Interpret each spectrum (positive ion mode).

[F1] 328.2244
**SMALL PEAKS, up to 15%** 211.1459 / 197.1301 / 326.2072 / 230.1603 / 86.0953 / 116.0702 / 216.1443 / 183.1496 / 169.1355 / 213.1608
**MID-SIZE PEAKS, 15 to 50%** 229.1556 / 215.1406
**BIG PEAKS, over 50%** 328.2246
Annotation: Tentatively Ile-Pro-Val, CCC(C)C(N)C(=O)N1CCCC1C(=O)NC(C(=O)O)C(C)C or a related isomer (C16H29N3O4, [M+H]+). (p = 0.51). Retention 140 s.
Annotated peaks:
- m/z 328.2246 precursor
- m/z 229.1556 C11H21N2O3+
- m/z 215.1406 C10H19N2O3+
- m/z 213.1608 C11H21N2O2+
- m/z 211.1459 C11H19N2O2+
- m/z 197.1301 C10H17N2O2+
- m/z 183.1496 C10H19N2O+
- m/z 169.1355 C9H17N2O+
- m/z 116.0702 C5H10NO2+
- m/z 86.0953 C5H12N+
Chance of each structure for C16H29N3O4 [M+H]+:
- CCC(C)C(NC(=O)C1CCCN1C(=O)C(N)C(C)C)C(=O)O, p=24%
- Diprotin B, CC(C)CC(NC(=O)C1CCCN1C(=O)C(N)C(C)C)C(=O)O, p=17%
- Ile-Pro-Val, CCC(C)C(N)C(=O)N1CCCC1C(=O)NC(C(=O)O)C(C)C, p=7%
- other, p=52%

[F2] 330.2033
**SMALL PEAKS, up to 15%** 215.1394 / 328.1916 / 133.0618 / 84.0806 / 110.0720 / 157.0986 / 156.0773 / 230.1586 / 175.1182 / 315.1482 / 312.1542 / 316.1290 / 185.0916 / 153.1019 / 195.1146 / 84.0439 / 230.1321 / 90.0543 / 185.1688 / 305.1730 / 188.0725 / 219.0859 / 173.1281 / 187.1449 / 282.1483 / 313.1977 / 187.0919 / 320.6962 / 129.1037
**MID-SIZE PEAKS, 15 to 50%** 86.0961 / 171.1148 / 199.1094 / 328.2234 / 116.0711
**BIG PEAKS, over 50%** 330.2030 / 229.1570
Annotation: Ion formula probably C15H28N3O5+. (p = 0.58). Retention 129 s.
Annotated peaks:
- m/z 330.2030 precursor
- m/z 282.1483 C13H20N3O4+
- m/z 230.1321 C13H16N3O+
- m/z 229.1570 C11H21N2O3+
- m/z 215.1394 C10H19N2O3+
- m/z 199.1094 C9H15N2O3+
- m/z 195.1146 C10H15N2O2+
- m/z 187.1449 C9H19N2O2+
- m/z 185.0916 C8H13N2O3+
- m/z 173.1281 C8H17N2O2+
- m/z 171.1148 C8H15N2O2+
- m/z 157.0986 C7H13N2O2+
- m/z 156.0773 C6H10N3O2+
- m/z 153.1019 C8H13N2O+
- m/z 133.0618 C4H9N2O3+
- m/z 129.1037 C6H13N2O+
- m/z 116.0711 C5H10NO2+
- m/z 110.0720 C5H8N3+
- m/z 90.0543 C3H8NO2+
- m/z 86.0961 C5H12N+
- m/z 84.0806 C5H10N+
- m/z 84.0439 C4H6NO+
Chance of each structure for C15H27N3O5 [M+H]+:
- Thr-Pro-Ile, CCC(C)C(NC(=O)C1CCCN1C(=O)C(N)C(C)O)C(=O)O, p=39%
- Thr-Pro-Leu, CC(C)CC(NC(=O)C1CCCN1C(=O)C(N)C(C)O)C(=O)O, p=3%
- other, p=58%

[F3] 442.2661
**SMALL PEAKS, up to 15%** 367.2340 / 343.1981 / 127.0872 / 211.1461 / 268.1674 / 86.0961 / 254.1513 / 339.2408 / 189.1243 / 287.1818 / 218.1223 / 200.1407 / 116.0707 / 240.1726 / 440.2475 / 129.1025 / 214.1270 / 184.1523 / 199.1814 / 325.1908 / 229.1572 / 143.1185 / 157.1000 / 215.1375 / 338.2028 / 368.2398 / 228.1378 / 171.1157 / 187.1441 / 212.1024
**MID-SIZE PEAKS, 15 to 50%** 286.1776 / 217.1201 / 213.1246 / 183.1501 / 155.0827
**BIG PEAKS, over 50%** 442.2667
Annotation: Ion formula probably C20H36N5O6+. (p = 0.53). Retention 147 s.
Annotated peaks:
- m/z 442.2667 precursor
- m/z 367.2340 C18H31N4O4+
- m/z 343.1981 C15H27N4O5+
- m/z 339.2408 C17H31N4O3+
- m/z 338.2028 C12H28N5O6+
- m/z 286.1776 C13H24N3O4+
- m/z 254.1513 C12H20N3O3+
- m/z 240.1726 C12H22N3O2+
- m/z 228.1378 C15H18NO+
- m/z 217.1201 C9H17N2O4+
- m/z 213.1246 C10H17N2O3+
- m/z 212.1024 C9H14N3O3+
- m/z 211.1461 C11H19N2O2+
- m/z 200.1407 C9H18N3O2+
- m/z 199.1814 C11H23N2O+
- m/z 189.1243 C8H17N2O3+
- m/z 187.1441 C9H19N2O2+
- m/z 183.1501 C10H19N2O+
- m/z 171.1157 C13H15+
- m/z 157.1000 C12H13+
- m/z 155.0827 C7H11N2O2+
- m/z 143.1185 C7H15N2O+
- m/z 129.1025 C6H13N2O+
- m/z 127.0872 C6H11N2O+
- m/z 116.0707 C5H10NO2+
- m/z 86.0961 C5H12N+

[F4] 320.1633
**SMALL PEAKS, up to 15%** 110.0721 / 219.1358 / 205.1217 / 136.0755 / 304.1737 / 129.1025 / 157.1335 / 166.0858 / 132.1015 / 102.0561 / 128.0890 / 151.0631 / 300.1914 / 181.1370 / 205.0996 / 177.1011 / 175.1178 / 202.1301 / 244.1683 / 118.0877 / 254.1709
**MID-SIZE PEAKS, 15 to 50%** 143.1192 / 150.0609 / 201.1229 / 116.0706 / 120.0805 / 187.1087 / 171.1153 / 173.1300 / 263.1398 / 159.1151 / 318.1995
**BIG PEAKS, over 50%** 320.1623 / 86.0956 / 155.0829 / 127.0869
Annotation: Ion formula probably C16H22N3O4+. (p = 0.63). Retention 142 s.
Annotated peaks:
- m/z 320.1623 precursor
- m/z 263.1398 C14H19N2O3+
- m/z 205.0996 C11H13N2O2+
- m/z 201.1229 C9H17N2O3+
- m/z 187.1087 C8H15N2O3+
- m/z 177.1011 C10H13N2O+
- m/z 173.1300 C8H17N2O2+
- m/z 171.1153 C8H15N2O2+
- m/z 166.0858 C9H12NO2+
- m/z 159.1151 C7H15N2O2+
- m/z 157.1335 C8H17N2O+
- m/z 155.0829 C7H11N2O2+
- m/z 143.1192 C7H15N2O+
- m/z 136.0755 C8H10NO+
- m/z 132.1015 C6H14NO2+
- m/z 129.1025 C6H13N2O+
- m/z 127.0869 C6H11N2O+
- m/z 120.0805 C8H10N+
- m/z 118.0877 C5H12NO2+
- m/z 116.0706 C5H10NO2+
- m/z 110.0721 C5H8N3+
- m/z 102.0561 C4H8NO2+
- m/z 86.0956 C5H12N+

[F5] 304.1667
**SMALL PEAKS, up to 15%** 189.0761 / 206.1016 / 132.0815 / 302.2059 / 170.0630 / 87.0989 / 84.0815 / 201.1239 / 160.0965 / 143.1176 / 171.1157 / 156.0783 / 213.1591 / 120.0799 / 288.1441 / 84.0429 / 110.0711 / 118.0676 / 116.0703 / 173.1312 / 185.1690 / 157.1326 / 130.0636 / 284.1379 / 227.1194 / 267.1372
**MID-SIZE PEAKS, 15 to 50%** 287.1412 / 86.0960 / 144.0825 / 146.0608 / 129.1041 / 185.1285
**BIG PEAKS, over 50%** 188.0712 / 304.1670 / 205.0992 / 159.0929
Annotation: Tentatively Val-trp, CC(C)C(N)C(=O)NC(Cc1c[nH]c2ccccc12)C(=O)O or a related isomer (C16H21N3O3, [M+H]+). Class: Carboxylic acids and derivatives. (p = 0.58). Retention 146 s.
Annotated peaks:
- m/z 304.1670 precursor
- m/z 287.1412 C16H19N2O3+
- m/z 227.1194 C14H15N2O+
- m/z 205.0992 C11H13N2O2+
- m/z 201.1239 C9H17N2O3+
- m/z 188.0712 C11H10NO2+
- m/z 185.1285 C9H17N2O2+
- m/z 173.1312 C13H17+
- m/z 171.1157 C13H15+
- m/z 159.0929 C10H11N2+
- m/z 157.1326 C8H17N2O+
- m/z 156.0783 C6H10N3O2+
- m/z 146.0608 C9H8NO+
- m/z 144.0825 C10H10N+
- m/z 143.1176 C7H15N2O+
- m/z 132.0815 C9H10N+
- m/z 129.1041 C6H13N2O+
- m/z 120.0799 C8H10N+
- m/z 116.0703 C5H10NO2+
- m/z 110.0711 C5H8N3+
- m/z 86.0960 C5H12N+
- m/z 84.0815 C5H10N+
- m/z 84.0429 C4H6NO+
Chance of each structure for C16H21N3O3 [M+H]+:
- Val-trp, CC(C)C(N)C(=O)NC(Cc1c[nH]c2ccccc12)C(=O)O, p=58%
- 2-(2-aminopentanoylamino)-3-(1H-indol-3-yl)propanoic acid, CCCC(N)C(=O)NC(Cc1c[nH]c2ccccc12)C(=O)O, p=5%
- NCCCCC(=O)NC(Cc1c[nH]c2ccccc12)C(=O)O (in silico), p=3%
- other, p=34%

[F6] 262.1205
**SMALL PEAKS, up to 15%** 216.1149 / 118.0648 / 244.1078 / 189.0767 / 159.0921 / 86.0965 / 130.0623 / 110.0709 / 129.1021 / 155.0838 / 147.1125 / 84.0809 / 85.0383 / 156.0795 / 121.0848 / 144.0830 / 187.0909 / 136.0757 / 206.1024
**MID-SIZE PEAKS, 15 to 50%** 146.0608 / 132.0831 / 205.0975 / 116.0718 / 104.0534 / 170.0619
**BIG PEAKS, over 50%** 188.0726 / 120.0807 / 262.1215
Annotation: Tentatively Glycyl-tryptophan, NCC(=O)NC(Cc1c[nH]c2ccccc12)C(=O)O or a related isomer (C13H15N3O3, [M+H]+). A better scan would help confirm this. (p = 0.65). Retention 131 s.
Annotated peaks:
- m/z 262.1215 precursor
- m/z 244.1078 C13H14N3O2+
- m/z 216.1149 C12H14N3O+
- m/z 205.0975 C11H13N2O2+
- m/z 188.0726 C11H10NO2+
- m/z 170.0619 C11H8NO+
- m/z 159.0921 C10H11N2+
- m/z 155.0838 C7H11N2O2+
- m/z 146.0608 C9H8NO+
- m/z 144.0830 C10H10N+
- m/z 136.0757 C8H10NO+
- m/z 132.0831 C9H10N+
- m/z 130.0623 C4H8N3O2+
- m/z 120.0807 C8H10N+
- m/z 118.0648 C8H8N+
- m/z 116.0718 C5H10NO2+
- m/z 110.0709 C5H8N3+
- m/z 86.0965 C5H12N+
- m/z 85.0383 C3H5N2O+
- m/z 84.0809 C5H10N+
Chance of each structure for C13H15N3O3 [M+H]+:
- Glycyl-tryptophan, NCC(=O)NC(Cc1c[nH]c2ccccc12)C(=O)O, p=65%
- other, p=35%

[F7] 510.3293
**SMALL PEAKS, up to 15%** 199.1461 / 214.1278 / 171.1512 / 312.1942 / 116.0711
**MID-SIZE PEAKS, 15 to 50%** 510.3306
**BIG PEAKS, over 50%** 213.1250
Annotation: Likely CC(C)C(N)C(=O)NC(C(=O)NC(C(=O)N1CCCC1C(=O)N1CCCC1C(=O)O)C(C)C)C(C)C or a close isomer (C25H43N5O6, [M+H]+). (p = 0.78). Retention 146 s.
Annotated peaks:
- m/z 510.3306 precursor
- m/z 312.1942 C15H26N3O4+
- m/z 213.1250 C10H17N2O3+
- m/z 199.1461 C10H19N2O2+
- m/z 171.1512 C9H19N2O+
- m/z 116.0711 C5H10NO2+
Chance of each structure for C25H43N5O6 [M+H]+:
- CC(C)C(N)C(=O)NC(C(=O)NC(C(=O)N1CCCC1C(=O)N1CCCC1C(=O)O)C(C)C)C(C)C, p=78%
- other, p=22%

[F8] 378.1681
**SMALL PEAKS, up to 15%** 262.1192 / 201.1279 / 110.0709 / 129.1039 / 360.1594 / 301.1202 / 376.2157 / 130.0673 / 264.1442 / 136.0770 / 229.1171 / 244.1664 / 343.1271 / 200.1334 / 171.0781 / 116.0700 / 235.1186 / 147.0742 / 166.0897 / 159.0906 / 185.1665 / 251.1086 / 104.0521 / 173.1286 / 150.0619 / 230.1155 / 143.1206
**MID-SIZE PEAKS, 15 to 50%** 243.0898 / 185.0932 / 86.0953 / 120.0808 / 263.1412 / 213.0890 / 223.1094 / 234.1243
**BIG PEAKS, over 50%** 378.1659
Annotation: Formula candidates: C18H24N3O6+, score 0.48. Neutral losses: H2O to 360.1594. By mass alone: 116.0700 C5H10NO2+, 86.0953 C5H12N+. Retention 146 s.

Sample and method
Source: Mus musculus
MS platform: maXis
Study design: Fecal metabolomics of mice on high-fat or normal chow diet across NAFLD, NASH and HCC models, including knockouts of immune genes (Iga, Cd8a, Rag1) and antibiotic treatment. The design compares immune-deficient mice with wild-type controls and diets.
Sample: treatment: high-fat diet; extract: ethanol-water (9:1); material: feces; health: SI, NASH, obese; antibiotics: none; method: reverse phase C18, ESI positive, maXis Impact HD; strain: C57Bl/6; time: 11 months
Study: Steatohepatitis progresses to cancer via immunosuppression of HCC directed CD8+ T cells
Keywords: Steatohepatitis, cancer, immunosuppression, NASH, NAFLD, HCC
